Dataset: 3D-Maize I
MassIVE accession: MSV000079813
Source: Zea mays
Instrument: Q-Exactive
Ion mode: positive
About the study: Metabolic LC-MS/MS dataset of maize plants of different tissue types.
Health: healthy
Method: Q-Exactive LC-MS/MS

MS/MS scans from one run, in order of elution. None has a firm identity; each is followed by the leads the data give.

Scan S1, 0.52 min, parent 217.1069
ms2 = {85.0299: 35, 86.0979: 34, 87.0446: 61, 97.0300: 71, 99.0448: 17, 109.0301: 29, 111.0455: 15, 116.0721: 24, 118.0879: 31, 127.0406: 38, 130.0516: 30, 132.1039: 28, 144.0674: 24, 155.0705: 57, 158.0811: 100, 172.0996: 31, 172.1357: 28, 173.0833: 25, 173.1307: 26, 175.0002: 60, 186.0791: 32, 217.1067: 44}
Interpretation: Small ions: 155.0705 C8H11O3+, 99.0448 C5H7O2+, 87.0446 C4H7O2+.

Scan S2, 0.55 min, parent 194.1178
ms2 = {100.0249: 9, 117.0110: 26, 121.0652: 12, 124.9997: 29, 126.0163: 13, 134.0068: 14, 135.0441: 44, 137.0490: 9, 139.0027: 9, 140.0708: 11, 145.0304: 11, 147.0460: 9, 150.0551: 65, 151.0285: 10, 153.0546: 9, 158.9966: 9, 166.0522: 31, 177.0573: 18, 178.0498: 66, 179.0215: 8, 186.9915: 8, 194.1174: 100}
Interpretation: C11H16NO2+; most likely C11H15NO2 as [M+H]+. No structure assigned.

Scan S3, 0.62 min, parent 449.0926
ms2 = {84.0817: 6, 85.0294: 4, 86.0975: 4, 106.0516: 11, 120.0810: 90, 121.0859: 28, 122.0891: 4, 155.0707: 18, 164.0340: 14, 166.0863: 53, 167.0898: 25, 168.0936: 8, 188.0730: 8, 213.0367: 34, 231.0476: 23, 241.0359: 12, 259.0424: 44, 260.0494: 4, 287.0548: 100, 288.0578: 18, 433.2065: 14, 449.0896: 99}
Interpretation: Small ions: 155.0707 C8H11O3+, 120.0810 C8H10N+. Commonly read as 120.0810 (phenylalanine immonium), though other structures fit.

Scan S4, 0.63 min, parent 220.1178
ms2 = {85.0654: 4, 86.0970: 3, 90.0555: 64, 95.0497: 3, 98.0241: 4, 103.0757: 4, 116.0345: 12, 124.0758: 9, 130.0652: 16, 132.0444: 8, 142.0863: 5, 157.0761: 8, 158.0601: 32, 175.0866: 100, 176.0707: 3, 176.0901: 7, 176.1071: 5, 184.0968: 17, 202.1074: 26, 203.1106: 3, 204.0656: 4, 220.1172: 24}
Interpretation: pantothenic acid, CC(C)(CO)C(O)C(=O)NCCC(=O)O; C9H17NO5, [M+H]+. No standard was run. (p = 0.93).
Peak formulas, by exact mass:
- 220.1172 precursor
- 202.1074 C9H16NO4+ loss of H2O
- 184.0968 C9H14NO3+ loss of 2 H2O
- 142.0863 C7H12NO2+ loss of C2H6O3
- 132.0444 C8H6NO+ loss of CH12O4
- 130.0652 C9H8N+ loss of H10O5
- 124.0758 C7H10NO+ loss of C2H8O4
- 116.0345 C4H6NO3+ from *C(=O)NCCC(=O)O
- 103.0757 C5H11O2+ from *C(O)C(C)(C)CO
- 90.0555 C3H8NO2+
- 85.0654 C5H9O+
Ranked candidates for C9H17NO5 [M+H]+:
- pantothenic acid, CC(C)(CO)C(O)C(=O)NCCC(=O)O 0.93
- none of these 0.07

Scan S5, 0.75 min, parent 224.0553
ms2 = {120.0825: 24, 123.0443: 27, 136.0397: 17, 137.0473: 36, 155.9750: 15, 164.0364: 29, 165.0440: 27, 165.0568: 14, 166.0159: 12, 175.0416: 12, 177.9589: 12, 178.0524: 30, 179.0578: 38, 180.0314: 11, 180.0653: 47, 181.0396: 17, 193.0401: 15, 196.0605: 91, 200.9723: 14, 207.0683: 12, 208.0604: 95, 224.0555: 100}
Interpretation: Best ion formula, uncertain: C10H10NO5+.

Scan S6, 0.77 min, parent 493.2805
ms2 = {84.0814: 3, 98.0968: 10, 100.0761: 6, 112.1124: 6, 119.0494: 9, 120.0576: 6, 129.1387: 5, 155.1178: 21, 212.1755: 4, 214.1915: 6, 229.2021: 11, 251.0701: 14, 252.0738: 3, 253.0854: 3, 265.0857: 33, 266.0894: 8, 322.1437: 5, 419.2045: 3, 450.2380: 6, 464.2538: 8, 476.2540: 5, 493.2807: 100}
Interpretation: Tentatively O=C1C2c3cc(ccc3OC2c2ccc(O)cc2)C2CC(O)=NCCCN1CCCCNCCCN2 or a related isomer (C28H36N4O4, [M+H]+). Likely class: 2-arylbenzofuran flavonoids. (p = 0.51).
Peak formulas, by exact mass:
- 493.2807 precursor
- 476.2540 C28H34N3O4+ loss of NH3
- 464.2538 C27H34N3O4+ loss of CH3N
- 322.1437 C20H20NO3+
- 265.0857 C17H13O3+
- 251.0701 C16H11O3+
- 229.2021 C11H25N4O+
- 214.1915 C11H24N3O+
- 212.1755 C11H22N3O+
- 155.1178 C8H15N2O+
- 129.1387 C7H17N2+
- 120.0576 C8H8O+•
- 119.0494 C8H7O+
- 112.1124 C7H14N+
- 100.0761 C5H10NO+
- 98.0968 C6H12N+
- 84.0814 C5H10N+
Ranked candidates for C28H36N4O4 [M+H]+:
- O=C1C2c3cc(ccc3OC2c2ccc(O)cc2)C2CC(O)=NCCCN1CCCCNCCCN2 0.35
- O=C1CC2NCCCNCCCCN(CCCN1)C(=O)C=Cc1ccc(O)c(c1)Oc1ccc2cc1 0.12
- O=C1CC2NCCCNCCCCN(CCCN1)C(=O)C1c3c(cccc32)OC1c1ccc(O)cc1 0.11
- O=C1CC2NCCCCNCCCN(CCCN1)C(=O)C1c3cc2ccc3OC1c1ccc(O)cc1 0.06
- none of these 0.36

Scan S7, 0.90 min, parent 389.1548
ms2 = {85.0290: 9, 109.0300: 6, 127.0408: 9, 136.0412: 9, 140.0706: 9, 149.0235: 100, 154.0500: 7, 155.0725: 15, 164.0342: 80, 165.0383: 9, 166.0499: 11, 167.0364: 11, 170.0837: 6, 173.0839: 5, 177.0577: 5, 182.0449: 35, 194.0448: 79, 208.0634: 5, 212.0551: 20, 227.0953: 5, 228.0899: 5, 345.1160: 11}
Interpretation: Small ions: 154.0500 C7H8NO3+, 85.0290 C4H5O2+.

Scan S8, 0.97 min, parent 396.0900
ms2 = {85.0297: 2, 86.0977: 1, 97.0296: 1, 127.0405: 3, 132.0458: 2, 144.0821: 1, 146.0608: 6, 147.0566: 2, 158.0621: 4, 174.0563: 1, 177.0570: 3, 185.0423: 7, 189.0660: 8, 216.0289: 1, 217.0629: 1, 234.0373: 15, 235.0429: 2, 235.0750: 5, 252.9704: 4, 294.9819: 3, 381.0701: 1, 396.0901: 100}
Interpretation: Tentatively DIMBOA + O-Hex, COc1ccc2c(c1)OC(OC1OC(CO)C(O)C(O)C1O)C(=O)N2O or a related isomer (C15H19NO10, [M+Na]+). This scan alone may not settle the call. (p = 0.63).
Peak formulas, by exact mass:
- 396.0901 precursor
- 234.0373 C9H9NNaO5+
- 216.0289 C11H6NO4+
- 185.0423 C6H10NaO5+
- 177.0570 C13H7N+•
- 174.0563 C10H8NO2+
- 146.0608 C9H8NO+
- 144.0821 C10H10N+
- 127.0405 C7H6NNa+•
- 97.0296 C5H5O2+
Ranked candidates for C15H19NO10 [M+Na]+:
- DIMBOA + O-Hex, COc1ccc2c(c1)OC(OC1OC(CO)C(O)C(O)C1O)C(=O)N2O 0.63
- COc1ccc2c(c1)OC(O)C(=O)N2OC1OC(CO)C(O)C(O)C1O 0.03
- none of these 0.34

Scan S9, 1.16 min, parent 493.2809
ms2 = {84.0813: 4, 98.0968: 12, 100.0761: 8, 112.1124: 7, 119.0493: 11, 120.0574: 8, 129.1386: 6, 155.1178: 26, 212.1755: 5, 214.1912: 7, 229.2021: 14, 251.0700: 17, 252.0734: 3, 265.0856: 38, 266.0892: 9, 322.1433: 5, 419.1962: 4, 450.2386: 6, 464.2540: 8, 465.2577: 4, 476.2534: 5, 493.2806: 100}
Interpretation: Tentatively O=C1C2c3cc(ccc3OC2c2ccc(O)cc2)C2CC(O)=NCCCN1CCCCNCCCN2 or a related isomer (C28H36N4O4, [M+H]+). (p = 0.51).
Peak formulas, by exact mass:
- 493.2806 precursor
- 464.2540 C27H34N3O4+ loss of CH3N
- 450.2386 C26H32N3O4+ loss of C2H5N
- 419.1962 C25H27N2O4+ loss of C3H10N2
- 322.1433 C18H18N4O2+•
- 229.2021 C11H25N4O+
- 214.1912 C11H24N3O+
- 212.1755 C11H22N3O+
- 155.1178 C8H15N2O+
- 129.1386 C7H17N2+
- 120.0574 C8H8O+•
- 119.0493 C8H7O+
- 112.1124 C7H14N+
- 100.0761 C5H10NO+
- 98.0968 C6H12N+
- 84.0813 C5H10N+
Ranked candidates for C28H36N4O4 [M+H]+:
- O=C1C2c3cc(ccc3OC2c2ccc(O)cc2)C2CC(O)=NCCCN1CCCCNCCCN2 0.35
- O=C1CC2NCCCNCCCCN(CCCN1)C(=O)C=Cc1ccc(O)c(c1)Oc1ccc2cc1 0.12
- O=C1CC2NCCCNCCCCN(CCCN1)C(=O)C1c3c(cccc32)OC1c1ccc(O)cc1 0.11
- O=C1CC2NCCCCNCCCN(CCCN1)C(=O)C1c3cc2ccc3OC1c1ccc(O)cc1 0.06
- none of these 0.36

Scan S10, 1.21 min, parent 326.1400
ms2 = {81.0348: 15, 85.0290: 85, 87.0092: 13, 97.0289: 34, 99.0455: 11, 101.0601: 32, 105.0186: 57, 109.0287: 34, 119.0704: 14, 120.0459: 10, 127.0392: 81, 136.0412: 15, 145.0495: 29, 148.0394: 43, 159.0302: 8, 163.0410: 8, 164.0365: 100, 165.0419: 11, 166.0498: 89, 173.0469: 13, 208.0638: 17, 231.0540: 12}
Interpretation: Small ions: 127.0392 C6H7O3+, 119.0704 C5H11O3+, 109.0287 C6H5O2+, 105.0186 C3H5O4+, 101.0601 C5H9O2+, 97.0289 C5H5O2+, 85.0290 C4H5O2+.

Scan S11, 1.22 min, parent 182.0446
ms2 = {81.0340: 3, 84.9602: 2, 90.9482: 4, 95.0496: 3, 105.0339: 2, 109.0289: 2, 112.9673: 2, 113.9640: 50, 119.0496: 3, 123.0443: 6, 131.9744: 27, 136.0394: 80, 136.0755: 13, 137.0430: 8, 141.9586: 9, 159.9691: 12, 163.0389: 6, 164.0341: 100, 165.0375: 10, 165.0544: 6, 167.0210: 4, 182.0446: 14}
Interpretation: Likely DIBOA, O=C1C(O)Oc2ccccc2N1O (C8H7NO4, [M+H]+). (p = 0.75).
Peak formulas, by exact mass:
- 182.0446 precursor
- 164.0341 C8H6NO3+ loss of H2O
- 136.0394 C7H6NO2+ loss of CH2O2
- 123.0443 C7H7O2+ loss of CHNO2
Ranked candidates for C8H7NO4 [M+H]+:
- DIBOA, O=C1C(O)Oc2ccccc2N1O 0.75
- O=C1Nc2ccc(O)cc2OC1O 0.04
- none of these 0.21

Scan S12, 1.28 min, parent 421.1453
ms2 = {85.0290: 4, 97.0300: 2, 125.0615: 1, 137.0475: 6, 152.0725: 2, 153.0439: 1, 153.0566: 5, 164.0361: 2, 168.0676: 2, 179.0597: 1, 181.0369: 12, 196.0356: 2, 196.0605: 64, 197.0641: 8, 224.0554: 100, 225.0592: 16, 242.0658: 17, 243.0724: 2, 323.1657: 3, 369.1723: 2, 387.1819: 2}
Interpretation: Likely COc1ccc2c(c1OC)OC(OC1OC(CO)C(O)C(O)C1O)C(=O)N2O or a close isomer (C16H21NO11, [M+NH4]+). (p = 0.72).
Peak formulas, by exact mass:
- 242.0658 C10H12NO6+
- 224.0554 C10H10NO5+
- 196.0605 C9H10NO4+
- 181.0369 C8H7NO4+•
Ranked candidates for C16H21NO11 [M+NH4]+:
- COc1ccc2c(c1OC)OC(OC1OC(CO)C(O)C(O)C1O)C(=O)N2O 0.72
- none of these 0.28

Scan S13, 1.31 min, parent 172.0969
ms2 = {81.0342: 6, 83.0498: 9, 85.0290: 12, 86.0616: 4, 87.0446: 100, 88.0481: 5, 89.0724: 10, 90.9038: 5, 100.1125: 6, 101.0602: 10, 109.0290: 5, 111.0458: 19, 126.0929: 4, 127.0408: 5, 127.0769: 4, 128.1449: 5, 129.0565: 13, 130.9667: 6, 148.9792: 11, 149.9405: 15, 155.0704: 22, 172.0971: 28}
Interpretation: Best ion formula, uncertain: C8H14NO3+. (p = 0.80).
Peak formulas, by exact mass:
- 172.0971 precursor
- 155.0704 C8H11O3+ loss of NH3
- 109.0290 C6H5O2+ loss of C2H9NO
- 101.0602 C5H9O2+ loss of C3H5NO
- 100.1125 C6H14N+ loss of C2O3
- 87.0446 C4H7O2+ loss of C4H7NO
- 85.0290 C4H5O2+ loss of C4H9NO
- 83.0498 C5H7O+ loss of C3H7NO2
- 81.0342 C5H5O+ loss of C3H9NO2

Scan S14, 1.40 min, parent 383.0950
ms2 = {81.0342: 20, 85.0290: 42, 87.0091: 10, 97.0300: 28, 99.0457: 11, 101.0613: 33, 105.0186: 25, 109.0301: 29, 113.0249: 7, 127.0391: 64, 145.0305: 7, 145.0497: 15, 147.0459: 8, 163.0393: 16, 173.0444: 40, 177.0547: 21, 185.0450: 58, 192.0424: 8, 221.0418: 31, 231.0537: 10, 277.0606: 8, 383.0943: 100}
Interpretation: C15H20NaO10+; most likely C15H20O10 as [M+Na]+. No structure assigned. This scan alone may not settle the call. (p = 0.80).
Peak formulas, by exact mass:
- 383.0943 precursor
- 221.0418 C9H10NaO5+
- 192.0424 C10H8O4+•
- 185.0450 C8H9O5+
- 177.0547 C10H9O3+
- 173.0444 C7H9O5+
- 163.0393 C9H7O3+
- 145.0497 C6H9O4+
- 127.0391 C6H7O3+
- 105.0186 C3H5O4+
- 85.0290 C4H5O2+
- 81.0342 C5H5O+
Ranked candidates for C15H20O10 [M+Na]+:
- Glucosyringic acid, COc1cc(C(=O)O)cc(OC)c1OC1OC(CO)C(O)C(O)C1O 0.04
- Benzoic acid + 1O, 2MeO, O-Hex, COc1cc(C(=O)OC2OC(CO)C(O)C(O)C2O)cc(OC)c1O 0.03
- COc1cc(C(=O)O)cc(CO)c1OC1OC(CO)C(O)C(O)C1O 0.03
- none of these 0.90

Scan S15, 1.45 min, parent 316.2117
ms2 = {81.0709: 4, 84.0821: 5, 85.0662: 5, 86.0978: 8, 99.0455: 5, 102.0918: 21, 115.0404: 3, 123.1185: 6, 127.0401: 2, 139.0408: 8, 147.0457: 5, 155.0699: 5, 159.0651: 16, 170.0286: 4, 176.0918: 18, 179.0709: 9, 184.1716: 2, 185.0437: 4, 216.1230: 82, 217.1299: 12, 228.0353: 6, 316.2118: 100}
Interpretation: Tentatively COC(=O)CCC(=O)OCCN1C(C)(C)CC(O)CC1(C)C or a related isomer (C16H29NO5, [M+H]+). This scan alone may not settle the call. (p = 0.52).
Peak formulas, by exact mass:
- 316.2118 precursor
- 216.1230 C10H18NO4+
- 176.0918 C7H14NO4+
- 159.0651 C7H11O4+
- 155.0699 C8H11O3+
- 102.0918 C5H12NO+
- 81.0709 C6H9+
Ranked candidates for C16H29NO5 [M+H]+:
- COC(=O)CCC(=O)OCCN1C(C)(C)CC(O)CC1(C)C 0.29
- C=C(CC(=O)OC)OOCCN1C(C)(C)CC(O)CC1(C)C 0.06
- COC(=O)CCC(=O)OCCN1C(C)(C)CCC(O)C1(C)C 0.04
- COC(=O)CCC(=O)OC1CC(C)(C)N(CCO)C(C)(C)C1 (in silico) 0.03
- none of these 0.58

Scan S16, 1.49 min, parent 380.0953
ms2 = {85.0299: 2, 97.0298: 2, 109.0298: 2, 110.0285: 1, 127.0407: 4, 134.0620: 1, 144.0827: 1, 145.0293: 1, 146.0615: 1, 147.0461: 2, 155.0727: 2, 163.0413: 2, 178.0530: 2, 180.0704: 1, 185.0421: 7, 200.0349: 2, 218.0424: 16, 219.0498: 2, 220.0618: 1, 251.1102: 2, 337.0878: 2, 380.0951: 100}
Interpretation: C15H19NNaO9+; most likely C15H19NO9 as [M+Na]+. No structure assigned. This scan alone may not settle the call. (p = 0.84).
Peak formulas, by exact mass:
- 380.0951 precursor
- 220.0618 C11H10NO4+
- 219.0498 C8H11O7+
- 218.0424 C9H9NNaO4+
- 200.0349 C11H6NO3+
- 185.0421 C6H10NaO5+
- 155.0727 C11H9N+•
- 145.0293 C9H5O2+

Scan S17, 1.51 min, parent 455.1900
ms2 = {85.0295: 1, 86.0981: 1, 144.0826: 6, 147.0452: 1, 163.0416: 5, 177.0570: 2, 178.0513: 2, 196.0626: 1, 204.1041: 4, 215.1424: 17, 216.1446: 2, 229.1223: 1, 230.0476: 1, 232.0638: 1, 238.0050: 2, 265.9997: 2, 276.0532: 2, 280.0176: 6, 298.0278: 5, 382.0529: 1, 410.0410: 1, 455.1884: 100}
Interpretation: Best ion formula, uncertain: C20H32NaO10+. Another ion of the same compound would help confirm this.

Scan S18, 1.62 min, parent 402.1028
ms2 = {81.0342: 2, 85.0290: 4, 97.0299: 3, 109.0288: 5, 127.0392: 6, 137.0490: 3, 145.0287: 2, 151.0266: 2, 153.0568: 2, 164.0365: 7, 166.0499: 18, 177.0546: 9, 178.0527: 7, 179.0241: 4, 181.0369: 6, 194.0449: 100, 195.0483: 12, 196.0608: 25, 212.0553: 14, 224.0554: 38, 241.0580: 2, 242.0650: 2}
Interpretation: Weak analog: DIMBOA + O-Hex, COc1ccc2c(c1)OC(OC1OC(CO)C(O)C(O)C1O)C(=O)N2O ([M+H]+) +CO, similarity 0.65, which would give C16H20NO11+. Small ions: 127.0392 C6H7O3+, 109.0288 C6H5O2+.

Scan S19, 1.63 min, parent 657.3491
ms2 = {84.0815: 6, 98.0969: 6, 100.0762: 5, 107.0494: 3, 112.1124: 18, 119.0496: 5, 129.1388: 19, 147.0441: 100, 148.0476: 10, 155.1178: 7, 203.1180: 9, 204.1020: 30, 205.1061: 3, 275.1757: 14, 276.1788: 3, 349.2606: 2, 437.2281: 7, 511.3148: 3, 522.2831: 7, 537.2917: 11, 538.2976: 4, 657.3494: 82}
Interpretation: Best ion formula, uncertain: C34H49N4O9+. (p = 0.74).
Peak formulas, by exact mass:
- 657.3494 precursor
- 537.2917 C26H41N4O8+
- 522.2831 C26H40N3O8+
- 437.2281 C22H33N2O7+
- 275.1757 C16H23N2O2+
- 204.1020 C12H14NO2+
- 203.1180 C12H15N2O+
- 155.1178 C8H15N2O+
- 147.0441 C9H7O2+
- 129.1388 C7H17N2+
- 119.0496 C8H7O+
- 112.1124 C7H14N+
- 100.0762 C5H10NO+
- 98.0969 C6H12N+
- 84.0815 C5H10N+
Ranked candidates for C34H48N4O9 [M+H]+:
- O=C1CC(c2ccc(O)cc2)NCCCNCCCCN(C(=O)C=Cc2ccc(OC3OC(CO)C(O)C(O)C3O)cc2)CCCN1 (in silico) 0.11
- O=C1CC(c2ccc(OC3OC(CO)C(O)C(O)C3O)cc2)NCCCNCCCCN(C(=O)C=Cc2ccc(O)cc2)CCCN1 (in silico) 0.03
- none of these 0.86

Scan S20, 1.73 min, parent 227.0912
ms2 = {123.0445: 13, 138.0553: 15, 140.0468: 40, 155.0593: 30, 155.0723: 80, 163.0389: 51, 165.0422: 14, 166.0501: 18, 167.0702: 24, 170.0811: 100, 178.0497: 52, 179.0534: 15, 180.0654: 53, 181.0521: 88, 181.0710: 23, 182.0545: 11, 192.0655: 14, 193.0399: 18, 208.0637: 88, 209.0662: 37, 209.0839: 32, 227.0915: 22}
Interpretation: C11H15O5+; most likely C11H14O5 as [M+H]+. No structure assigned. Much of the strong signal is not assigned to this ion.

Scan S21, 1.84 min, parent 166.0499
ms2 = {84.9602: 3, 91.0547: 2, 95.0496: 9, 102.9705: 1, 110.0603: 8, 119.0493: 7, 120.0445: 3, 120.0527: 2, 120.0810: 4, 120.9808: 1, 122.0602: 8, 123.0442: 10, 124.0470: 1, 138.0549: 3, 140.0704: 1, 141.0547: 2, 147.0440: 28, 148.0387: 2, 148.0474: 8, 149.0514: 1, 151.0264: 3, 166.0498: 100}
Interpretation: Ion formula C8H8NO3+; adduct and structure open. May be an in-source fragment.

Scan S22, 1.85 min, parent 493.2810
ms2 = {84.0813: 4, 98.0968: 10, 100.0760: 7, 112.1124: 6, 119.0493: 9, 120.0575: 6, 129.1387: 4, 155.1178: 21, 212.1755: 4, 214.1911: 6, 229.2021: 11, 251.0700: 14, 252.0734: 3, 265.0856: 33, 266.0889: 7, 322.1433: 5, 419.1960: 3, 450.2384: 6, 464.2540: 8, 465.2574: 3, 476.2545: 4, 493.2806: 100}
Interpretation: Tentatively O=C1C2c3cc(ccc3OC2c2ccc(O)cc2)C2CC(O)=NCCCN1CCCCNCCCN2 or a related isomer (C28H36N4O4, [M+H]+). Likely class: 2-arylbenzofuran flavonoids. (p = 0.52).
Peak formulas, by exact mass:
- 493.2806 precursor
- 476.2545 C28H34N3O4+ loss of NH3
- 464.2540 C27H34N3O4+ loss of CH3N
- 450.2384 C26H32N3O4+ loss of C2H5N
- 419.1960 C25H27N2O4+ loss of C3H10N2
- 322.1433 C18H18N4O2+•
- 229.2021 C11H25N4O+
- 214.1911 C11H24N3O+
- 212.1755 C11H22N3O+
- 155.1178 C8H15N2O+
- 129.1387 C7H17N2+
- 120.0575 C8H8O+•
- 119.0493 C8H7O+
- 112.1124 C7H14N+
- 100.0760 C5H10NO+
- 98.0968 C6H12N+
- 84.0813 C5H10N+
Ranked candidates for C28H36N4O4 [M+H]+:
- O=C1C2c3cc(ccc3OC2c2ccc(O)cc2)C2CC(O)=NCCCN1CCCCNCCCN2 0.35
- O=C1CC2NCCCNCCCCN(CCCN1)C(=O)C=Cc1ccc(O)c(c1)Oc1ccc2cc1 0.12
- O=C1CC2NCCCNCCCCN(CCCN1)C(=O)C1c3c(cccc32)OC1c1ccc(O)cc1 0.11
- O=C1CC2NCCCCNCCCN(CCCN1)C(=O)C1c3cc2ccc3OC1c1ccc(O)cc1 0.06
- none of these 0.36
